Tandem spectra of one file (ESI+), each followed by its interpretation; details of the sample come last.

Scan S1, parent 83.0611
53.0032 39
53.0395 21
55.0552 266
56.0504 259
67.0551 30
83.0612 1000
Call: Tentative composition C4H7N2+. It comes off at 6.9 min.

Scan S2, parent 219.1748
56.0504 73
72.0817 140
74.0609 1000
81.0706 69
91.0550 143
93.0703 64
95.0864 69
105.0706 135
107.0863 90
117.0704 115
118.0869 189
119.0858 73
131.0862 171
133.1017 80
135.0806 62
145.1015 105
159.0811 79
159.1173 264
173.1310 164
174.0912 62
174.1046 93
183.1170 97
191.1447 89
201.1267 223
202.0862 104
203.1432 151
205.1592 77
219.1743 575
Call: Ion formula C15H23O+; adduct and structure open. It comes off at 6.9 min.

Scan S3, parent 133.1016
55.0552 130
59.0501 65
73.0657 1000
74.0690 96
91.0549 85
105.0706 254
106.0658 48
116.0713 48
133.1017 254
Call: Ion formula C10H13+; adduct and structure open. Some main peaks are unassigned, so the spectrum may be mixed. It comes off at 6.9 min.

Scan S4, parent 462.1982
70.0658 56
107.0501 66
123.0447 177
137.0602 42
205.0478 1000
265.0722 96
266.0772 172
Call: Tentative composition C20H32NO11+. Another ion of the same compound would help confirm this. It comes off at 6.9 min.

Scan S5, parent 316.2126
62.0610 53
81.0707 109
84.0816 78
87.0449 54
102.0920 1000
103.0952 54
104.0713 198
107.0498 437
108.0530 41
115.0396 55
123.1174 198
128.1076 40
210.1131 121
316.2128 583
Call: Likely formula C16H29NO5 ([M+H]+, ion C16H30NO5+). It comes off at 6.9 min.
Ranked candidates for C16H29NO5 [M+H]+: COC(=O)CCC(=O)OCCN1C(C)(C)CC(O)CC1(C)C (0.11); CC1(C)CC(OC(=O)CCCC(=O)O)CC(C)(C)N1CCO (in silico) (0.03); COC(=O)CCC(=O)OC1CC(C)(C)N(CCO)C(C)(C)C1 (in silico) (0.03); not listed (0.83)
Assigned peaks: 316.2128 precursor; 128.1076 C7H14NO+; 123.1174 C9H15+; 115.0396 C5H7O3+; 107.0498 C7H7O+; 104.0713 C4H10NO2+; 102.0920 C5H12NO+; 87.0449 C4H7O2+; 84.0816 C5H10N+; 81.0707 C6H9+; 62.0610 C2H8NO+

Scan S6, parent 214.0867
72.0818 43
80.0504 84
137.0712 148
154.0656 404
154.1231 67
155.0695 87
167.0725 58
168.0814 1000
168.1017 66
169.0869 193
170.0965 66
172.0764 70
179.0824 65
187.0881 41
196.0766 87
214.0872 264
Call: Likely formula C13H11NO2 ([M+H]+, ion C13H12NO2+). It comes off at 6.9 min.
Assigned peaks: 214.0872 precursor; 196.0766 C13H10NO+; 172.0764 C11H10NO+; 170.0965 C12H12N+; 168.0814 C12H10N+; 154.0656 C11H8N+; 80.0504 C5H6N+

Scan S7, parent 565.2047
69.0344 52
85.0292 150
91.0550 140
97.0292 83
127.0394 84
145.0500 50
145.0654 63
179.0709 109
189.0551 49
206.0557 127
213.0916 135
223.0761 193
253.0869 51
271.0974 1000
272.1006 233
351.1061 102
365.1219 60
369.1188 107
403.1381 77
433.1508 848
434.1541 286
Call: Fragments with one fitting formula: 145.0500 C6H9O4+, 127.0394 C6H7O3+, 97.0292 C5H5O2+, 91.0550 C7H7+, 85.0292 C4H5O2+. No formula scored well. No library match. It comes off at 6.9 min.

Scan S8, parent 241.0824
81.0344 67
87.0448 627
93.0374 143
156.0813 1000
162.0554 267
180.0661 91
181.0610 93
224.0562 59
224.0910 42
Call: Tentative composition C10H13N2O5+. This spectrum alone may not be enough to confirm it. Some main peaks are unassigned, so the spectrum may be mixed. It comes off at 6.9 min.

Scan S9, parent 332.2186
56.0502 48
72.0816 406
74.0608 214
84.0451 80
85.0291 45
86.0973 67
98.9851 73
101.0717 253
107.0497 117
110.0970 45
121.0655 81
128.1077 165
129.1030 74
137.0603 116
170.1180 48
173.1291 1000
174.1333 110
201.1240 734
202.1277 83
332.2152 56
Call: Likely formula C15H29N3O5 ([M+H]+, ion C15H30N3O5+). It comes off at 6.9 min.
Ranked candidates for C15H29N3O5 [M+H]+: Thr-Val-Leu, CC(C)CC(NC(=O)C(NC(=O)C(N)C(C)O)C(C)C)C(=O)O (0.20); Thr-Val-Ile, CCC(C)C(NC(=O)C(NC(=O)C(N)C(C)O)C(C)C)C(=O)O (0.14); not listed (0.66)
Assigned peaks: 201.1240 C9H17N2O3+; 173.1291 C8H17N2O2+; 170.1180 C9H16NO2+; 137.0603 C8H9O2+; 129.1030 C6H13N2O+; 128.1077 C7H14NO+; 121.0655 C8H9O+; 110.0970 C7H12N+; 107.0497 C7H7O+; 101.0717 C4H9N2O+; 86.0973 C5H12N+; 85.0291 C4H5O2+; 84.0451 C4H6NO+; 74.0608 C3H8NO+; 72.0816 C4H10N+; 56.0502 C3H6N+

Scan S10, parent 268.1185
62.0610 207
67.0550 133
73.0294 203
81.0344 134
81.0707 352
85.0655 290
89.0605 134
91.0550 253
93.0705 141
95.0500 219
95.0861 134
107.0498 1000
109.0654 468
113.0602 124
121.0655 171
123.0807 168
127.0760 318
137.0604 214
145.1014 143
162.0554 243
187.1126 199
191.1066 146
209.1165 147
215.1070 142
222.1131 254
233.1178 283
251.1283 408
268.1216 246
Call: Likely formula C13H17NO5 ([M+H]+, ion C13H18NO5+). It comes off at 6.9 min.
Assigned peaks: 268.1216 precursor; 222.1131 C12H16NO3+; 162.0554 C9H8NO2+; 145.1014 C11H13+; 137.0604 C8H9O2+; 127.0760 C7H11O2+; 123.0807 C8H11O+; 121.0655 C8H9O+; 113.0602 C6H9O2+; 109.0654 C7H9O+; 107.0498 C7H7O+; 95.0861 C7H11+; 95.0500 C6H7O+; 93.0705 C7H9+; 91.0550 C7H7+; 89.0605 C4H9O2+; 85.0655 C5H9O+; 81.0707 C6H9+; 81.0344 C5H5O+; 73.0294 C3H5O2+; 67.0550 C5H7+; 62.0610 C2H8NO+

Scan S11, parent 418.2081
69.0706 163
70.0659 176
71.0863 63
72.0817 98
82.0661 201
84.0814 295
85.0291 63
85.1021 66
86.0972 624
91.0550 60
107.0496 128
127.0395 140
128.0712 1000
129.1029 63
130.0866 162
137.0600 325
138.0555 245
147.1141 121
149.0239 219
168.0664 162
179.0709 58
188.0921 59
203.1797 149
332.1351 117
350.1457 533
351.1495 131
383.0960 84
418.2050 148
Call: Tentative composition C19H32NO9+. It comes off at 6.9 min.
Assigned peaks: 418.2050 precursor; 350.1457 C14H24NO9+; 332.1351 C14H22NO8+; 203.1797 C15H23+; 188.0921 C8H14NO4+; 179.0709 C10H11O3+; 168.0664 C8H10NO3+; 149.0239 C8H5O3+; 138.0555 C7H8NO2+; 137.0600 C8H9O2+; 130.0866 C6H12NO2+; 128.0712 C6H10NO2+; 127.0395 C6H7O3+; 107.0496 C7H7O+; 91.0550 C7H7+; 86.0972 C5H12N+; 85.1021 C6H13+; 85.0291 C4H5O2+; 84.0814 C5H10N+; 82.0661 C5H8N+; 72.0817 C4H10N+; 71.0863 C5H11+; 70.0659 C4H8N+; 69.0706 C5H9+

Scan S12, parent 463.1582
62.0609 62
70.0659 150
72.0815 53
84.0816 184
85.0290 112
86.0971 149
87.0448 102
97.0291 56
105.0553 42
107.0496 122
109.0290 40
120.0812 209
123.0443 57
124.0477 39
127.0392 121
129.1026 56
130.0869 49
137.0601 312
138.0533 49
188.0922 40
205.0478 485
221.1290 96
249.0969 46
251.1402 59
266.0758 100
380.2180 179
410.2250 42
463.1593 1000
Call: Fragments with one fitting formula: 130.0869 C6H12NO2+, 129.1026 C6H13N2O+, 127.0392 C6H7O3+, 123.0443 C7H7O2+, 120.0812 C8H10N+, 109.0290 C6H5O2+, 107.0496 C7H7O+, 105.0553 C4H9O3+, 97.0291 C5H5O2+, 87.0448 C4H7O2+, 86.0971 C5H12N+, 85.0290 C4H5O2+, 84.0816 C5H10N+, 72.0815 C4H10N+, 70.0659 C4H8N+. Commonly read as 120.0812 (phenylalanine immonium), 86.0971 (leucine or isoleucine immonium), 84.0816 (lysine or pipecolate immonium), though other structures fit. Formula candidates: C19H23N6O8+ 0.30. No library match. It comes off at 6.9 min.

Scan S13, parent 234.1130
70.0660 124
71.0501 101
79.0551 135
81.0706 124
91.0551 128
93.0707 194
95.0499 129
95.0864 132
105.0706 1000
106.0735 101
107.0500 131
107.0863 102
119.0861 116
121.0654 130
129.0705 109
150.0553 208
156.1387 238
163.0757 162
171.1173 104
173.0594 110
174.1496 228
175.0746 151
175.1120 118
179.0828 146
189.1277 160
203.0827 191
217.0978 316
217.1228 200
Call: Tentative composition C13H16NO3+. It comes off at 6.9 min.
Assigned peaks: 175.1120 C12H15O+; 163.0757 C10H11O2+; 150.0553 C8H8NO2+; 129.0705 C10H9+; 121.0654 C8H9O+; 119.0861 C9H11+; 107.0863 C8H11+; 107.0500 C7H7O+; 105.0706 C8H9+; 95.0864 C7H11+; 95.0499 C6H7O+; 93.0707 C7H9+; 91.0551 C7H7+; 81.0706 C6H9+; 79.0551 C6H7+; 71.0501 C4H7O+; 70.0660 C4H8N+

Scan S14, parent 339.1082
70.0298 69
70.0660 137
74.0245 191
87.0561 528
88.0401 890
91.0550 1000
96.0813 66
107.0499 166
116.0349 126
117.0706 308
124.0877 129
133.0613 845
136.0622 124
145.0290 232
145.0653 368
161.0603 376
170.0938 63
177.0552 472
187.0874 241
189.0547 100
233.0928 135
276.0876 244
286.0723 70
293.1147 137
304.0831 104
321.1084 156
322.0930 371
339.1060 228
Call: Losses from the precursor: C6H10O5 to 177.0552. Fragments with one fitting formula: 170.0938 C7H12N3O2+, 136.0622 C5H6N5+, 124.0877 C6H10N3+, 117.0706 C9H9+, 116.0349 C4H6NO3+, 107.0499 C7H7O+, 96.0813 C6H10N+, 91.0550 C7H7+, 88.0401 C3H6NO2+, 87.0561 C3H7N2O+, 74.0245 C2H4NO2+. Commonly read as 91.0550 (benzyl or tropylium), though other structures fit. No formula scored well. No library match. It comes off at 6.9 min.

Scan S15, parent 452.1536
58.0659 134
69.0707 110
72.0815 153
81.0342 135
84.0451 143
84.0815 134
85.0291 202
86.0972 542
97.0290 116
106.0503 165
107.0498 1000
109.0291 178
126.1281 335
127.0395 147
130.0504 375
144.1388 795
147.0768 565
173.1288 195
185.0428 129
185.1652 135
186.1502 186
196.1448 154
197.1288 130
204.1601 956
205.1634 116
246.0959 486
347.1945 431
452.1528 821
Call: Tentative composition C19H27NNaO10+. Another ion of the same compound would help confirm this. It comes off at 6.9 min.
Assigned peaks: 452.1528 precursor; 246.0959 C8H17NNaO6+; 204.1601 C10H22NO3+; 186.1502 C10H20NO2+; 185.0428 C6H10NaO5+; 144.1388 C8H18NO+; 130.0504 C5H8NO3+; 127.0395 C6H7O3+; 126.1281 C8H16N+; 109.0291 C6H5O2+; 107.0498 C7H7O+; 106.0503 C3H8NO3+; 97.0290 C5H5O2+; 86.0972 C5H12N+; 85.0291 C4H5O2+; 84.0815 C5H10N+; 84.0451 C4H6NO+; 81.0342 C5H5O+; 72.0815 C4H10N+; 69.0707 C5H9+; 58.0659 C3H8N+

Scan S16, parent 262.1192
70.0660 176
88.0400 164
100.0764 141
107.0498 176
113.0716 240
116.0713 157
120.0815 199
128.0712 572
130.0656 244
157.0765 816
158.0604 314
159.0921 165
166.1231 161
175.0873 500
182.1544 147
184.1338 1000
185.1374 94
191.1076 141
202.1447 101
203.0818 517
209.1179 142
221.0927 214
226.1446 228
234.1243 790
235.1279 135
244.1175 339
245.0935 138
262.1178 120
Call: Likely formula C13H15N3O3 ([M+H]+, ion C13H16N3O3+). It comes off at 7.0 min.
Assigned peaks: 262.1178 precursor; 245.0935 C13H13N2O3+; 234.1243 C12H16N3O2+; 221.0927 C11H13N2O3+; 209.1179 C10H15N3O2+•; 203.0818 C11H11N2O2+; 191.1076 C12H15O2+; 175.0873 C10H11N2O+; 166.1231 C10H16NO+; 159.0921 C10H11N2+; 158.0604 C10H8NO+; 157.0765 C10H9N2+; 130.0656 C9H8N+; 128.0712 C6H10NO2+; 120.0815 C8H10N+; 116.0713 C5H10NO2+; 113.0716 C5H9N2O+; 107.0498 C7H7O+; 100.0764 C5H10NO+; 88.0400 C3H6NO2+; 70.0660 C4H8N+

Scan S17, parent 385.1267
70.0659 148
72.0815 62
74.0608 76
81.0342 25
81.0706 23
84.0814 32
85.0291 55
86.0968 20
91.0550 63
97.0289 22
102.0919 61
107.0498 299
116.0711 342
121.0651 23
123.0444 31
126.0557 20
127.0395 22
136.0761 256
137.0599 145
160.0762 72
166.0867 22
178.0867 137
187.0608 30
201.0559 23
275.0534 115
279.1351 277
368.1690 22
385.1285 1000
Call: Fragments with one fitting formula: 136.0761 C8H10NO+, 127.0395 C6H7O3+, 126.0557 C6H8NO2+, 123.0444 C7H7O2+, 121.0651 C8H9O+, 116.0711 C5H10NO2+, 107.0498 C7H7O+, 102.0919 C5H12NO+, 97.0289 C5H5O2+, 91.0550 C7H7+, 86.0968 C5H12N+, 85.0291 C4H5O2+, 84.0814 C5H10N+, 81.0706 C6H9+, 81.0342 C5H5O+, 74.0608 C3H8NO+, 72.0815 C4H10N+, 70.0659 C4H8N+. Commonly read as 136.0761 (tyrosine immonium), 91.0550 (benzyl or tropylium), 70.0659 (proline immonium), though other structures fit. No formula scored well. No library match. It comes off at 7.0 min.

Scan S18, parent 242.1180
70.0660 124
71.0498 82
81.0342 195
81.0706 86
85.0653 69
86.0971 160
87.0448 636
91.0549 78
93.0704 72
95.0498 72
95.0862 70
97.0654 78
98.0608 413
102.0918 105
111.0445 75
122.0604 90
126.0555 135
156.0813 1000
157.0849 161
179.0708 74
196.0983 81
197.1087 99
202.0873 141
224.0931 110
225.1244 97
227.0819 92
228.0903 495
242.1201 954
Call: Likely formula C15H16NO2 ([M]+, ion C15H16NO2+). It comes off at 7.0 min.
Assigned peaks: 242.1201 precursor; 202.0873 C12H12NO2+; 156.0813 C11H10N+; 126.0555 C6H8NO2+; 122.0604 C7H8NO+; 111.0445 C6H7O2+; 98.0608 C5H8NO+; 97.0654 C6H9O+; 95.0862 C7H11+; 95.0498 C6H7O+; 93.0704 C7H9+; 91.0549 C7H7+; 87.0448 C4H7O2+; 85.0653 C5H9O+; 81.0706 C6H9+; 81.0342 C5H5O+; 71.0498 C4H7O+; 70.0660 C4H8N+

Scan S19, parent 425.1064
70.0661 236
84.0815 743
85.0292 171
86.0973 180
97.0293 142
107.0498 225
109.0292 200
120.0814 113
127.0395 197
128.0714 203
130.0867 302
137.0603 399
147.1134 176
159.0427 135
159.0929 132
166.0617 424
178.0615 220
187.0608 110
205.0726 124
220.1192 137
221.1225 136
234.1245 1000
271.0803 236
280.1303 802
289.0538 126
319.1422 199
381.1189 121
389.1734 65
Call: Losses from the precursor: CO2 to 381.1189. Fragments with one fitting formula: 159.0929 C10H11N2+, 147.1134 C6H15N2O2+, 130.0867 C6H12NO2+, 128.0714 C6H10NO2+, 127.0395 C6H7O3+, 120.0814 C8H10N+, 109.0292 C6H5O2+, 107.0498 C7H7O+, 97.0293 C5H5O2+, 86.0973 C5H12N+, 85.0292 C4H5O2+, 84.0815 C5H10N+. Commonly read as 86.0973 (leucine or isoleucine immonium), 84.0815 (lysine or pipecolate immonium), though other structures fit. No formula scored well. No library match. It comes off at 7.0 min.

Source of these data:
Sample origin: Cyrtopodium glutiniferum
Instrument: Q Exactive Plus
Preparation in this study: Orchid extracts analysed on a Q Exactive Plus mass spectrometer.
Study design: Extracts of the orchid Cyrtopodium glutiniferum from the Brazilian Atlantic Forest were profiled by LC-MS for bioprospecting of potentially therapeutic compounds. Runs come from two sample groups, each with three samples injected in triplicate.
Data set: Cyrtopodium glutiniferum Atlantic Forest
